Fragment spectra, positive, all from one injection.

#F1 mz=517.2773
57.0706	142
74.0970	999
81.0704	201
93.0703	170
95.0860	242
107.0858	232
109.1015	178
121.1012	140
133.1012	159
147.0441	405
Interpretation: Fragments with one fitting formula: 109.1015 C8H13+, 107.0858 C8H11+, 95.0860 C7H11+, 93.0703 C7H9+, 81.0704 C6H9+. It comes off at 593 s.

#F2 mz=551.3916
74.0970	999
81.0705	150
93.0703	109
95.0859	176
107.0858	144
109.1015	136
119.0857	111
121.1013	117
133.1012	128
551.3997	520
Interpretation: Fragments with one fitting formula: 119.0857 C9H11+, 109.1015 C8H13+, 107.0858 C8H11+, 95.0859 C7H11+, 93.0703 C7H9+. It comes off at 594 s.

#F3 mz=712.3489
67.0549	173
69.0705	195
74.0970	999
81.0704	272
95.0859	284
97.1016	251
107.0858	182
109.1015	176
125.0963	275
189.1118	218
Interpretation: Fragments with one fitting formula: 125.0963 C8H13O+, 109.1015 C8H13+, 107.0858 C8H11+, 97.1016 C7H13+, 95.0859 C7H11+, 81.0704 C6H9+. It comes off at 595 s.

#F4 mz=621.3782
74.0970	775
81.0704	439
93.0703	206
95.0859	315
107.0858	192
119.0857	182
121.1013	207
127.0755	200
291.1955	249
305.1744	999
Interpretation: Fragments with one fitting formula: 127.0755 C7H11O2+, 119.0857 C9H11+, 107.0858 C8H11+, 95.0859 C7H11+, 93.0703 C7H9+, 81.0704 C6H9+. It comes off at 595 s.

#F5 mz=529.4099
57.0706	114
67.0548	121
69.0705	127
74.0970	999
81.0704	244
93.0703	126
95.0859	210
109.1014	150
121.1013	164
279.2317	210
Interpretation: Fragments with one fitting formula: 109.1014 C8H13+, 95.0859 C7H11+, 93.0703 C7H9+, 81.0704 C6H9+. It comes off at 593 s.

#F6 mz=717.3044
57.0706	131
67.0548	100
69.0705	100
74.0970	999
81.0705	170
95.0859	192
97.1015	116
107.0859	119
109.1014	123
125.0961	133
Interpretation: Fragments with one fitting formula: 125.0961 C8H13O+, 109.1014 C8H13+, 107.0859 C8H11+, 97.1015 C7H13+, 95.0859 C7H11+. It comes off at 595 s.

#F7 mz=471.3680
67.0548	542 C5H7+
69.0705	508 C5H9+
81.0704	999 C6H9+
83.0860	360 C6H11+
93.0703	485 C7H9+
95.0859	999 C7H11+
107.0858	360 C8H11+
109.1014	546 C8H13+
121.1013	569
279.2317	651 C18H31O2+
Interpretation: Likely formula C27H50O6 ([M+H]+, ion C27H51O6+). Confidence 0.76. It comes off at 594 s.

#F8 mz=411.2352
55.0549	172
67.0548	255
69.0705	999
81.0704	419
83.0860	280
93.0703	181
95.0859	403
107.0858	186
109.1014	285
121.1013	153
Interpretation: Fragments with one fitting formula: 109.1014 C8H13+, 107.0858 C8H11+, 95.0859 C7H11+, 93.0703 C7H9+, 83.0860 C6H11+, 81.0704 C6H9+. It comes off at 596 s.

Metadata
Source given for the study: environmental samples
Instrument: Q Exactive HF
Preparation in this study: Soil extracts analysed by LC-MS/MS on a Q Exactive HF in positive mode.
Setting: forest
Method: positive mode LC-MS/MS, Q Exactive HF
Material: forest soil
Data set: Tuebingen Forest Soil Meta-Metabolome
Keywords: Soil, Meta-Metabolome
